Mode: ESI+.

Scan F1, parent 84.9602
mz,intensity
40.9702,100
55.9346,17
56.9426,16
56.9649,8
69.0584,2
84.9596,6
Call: Likely inorganic or metal-containing ion. (p = 0.80).

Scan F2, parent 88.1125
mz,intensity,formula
41.0392,60,C3H5+
43.0547,81,C3H7+
44.0502,17,C2H6N+
45.0335,2,
46.0656,100,C2H8N+
55.9343,8,
55.9569,5,
56.0564,2,
58.0661,9,
59.9300,2,
60.0811,15,C3H10N+
70.9419,2,
71.9300,3,
72.9375,3,
88.1121,21,precursor
Call: Ion C5H14N+, likely [M+H]+ of C5H13N; structure open. (p = 0.89).
Candidates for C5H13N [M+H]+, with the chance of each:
N-ethylpropan-1-amine, CCCNCC, p=0.16
N,N-dimethylpropan-1-amine, CCCN(C)C, p=0.08
N-ethylpropan-2-amine, CCNC(C)C, p=0.04
methanidyl-methyl-propan-2-ylazanium, [CH2-][NH+](C)C(C)C, p=0.03
none of these, p=0.69

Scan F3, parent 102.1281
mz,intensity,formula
41.0387,7,C3H5+
43.0553,2,
44.0501,10,C2H6N+
46.0291,3,
46.0657,48,C2H8N+
55.0540,1,
55.9339,2,
57.0702,5,C4H9+
58.0656,100,C3H8N+
72.0447,2,
72.0806,14,C4H10N+
73.9372,5,
74.0964,27,C4H12N+
102.1277,49,precursor
Call: [M+H]+ of C6H15N, probably Triethylamine, CCN(CC)CC. Class: Organonitrogen compounds. (p = 0.80).
Candidates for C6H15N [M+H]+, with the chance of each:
Triethylamine, CCN(CC)CC, p=0.80
none of these, p=0.20

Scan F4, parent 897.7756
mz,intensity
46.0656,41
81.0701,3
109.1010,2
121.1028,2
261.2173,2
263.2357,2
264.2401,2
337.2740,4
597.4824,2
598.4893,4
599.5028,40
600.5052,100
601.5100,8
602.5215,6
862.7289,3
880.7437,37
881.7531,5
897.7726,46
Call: Ion formula C57H102NO6+; adduct and structure open. The selected precursor is its M+1 isotope peak.

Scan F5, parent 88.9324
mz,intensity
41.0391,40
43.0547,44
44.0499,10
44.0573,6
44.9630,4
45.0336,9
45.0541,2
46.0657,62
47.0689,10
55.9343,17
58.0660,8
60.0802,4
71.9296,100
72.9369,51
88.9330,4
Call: Reads as iron adduct ion (FeHO2+). (p = 0.97).

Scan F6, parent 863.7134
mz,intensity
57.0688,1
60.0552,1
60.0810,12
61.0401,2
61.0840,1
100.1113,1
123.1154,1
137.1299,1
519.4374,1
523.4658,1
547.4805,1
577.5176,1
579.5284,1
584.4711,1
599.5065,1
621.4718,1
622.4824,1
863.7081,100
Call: Ion formula C54H96NaO6+; adduct and structure open. This ion alone may not settle the call.

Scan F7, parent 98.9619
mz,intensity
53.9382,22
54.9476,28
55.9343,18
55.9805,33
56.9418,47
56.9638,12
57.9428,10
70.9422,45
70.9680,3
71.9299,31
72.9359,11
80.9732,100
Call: Likely inorganic or metal-containing ion. (p = 0.80).

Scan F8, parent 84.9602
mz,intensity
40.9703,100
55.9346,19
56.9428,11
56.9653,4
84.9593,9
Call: Likely inorganic or metal-containing ion. (p = 0.80).

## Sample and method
Organism or sample type: Homo sapiens
Instrument: 6545 Q-TOF LC/MS
Sample metadata: dose: 50 uL injection
Dataset: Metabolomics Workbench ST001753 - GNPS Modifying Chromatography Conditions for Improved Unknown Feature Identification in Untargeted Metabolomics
Keywords: GNPS
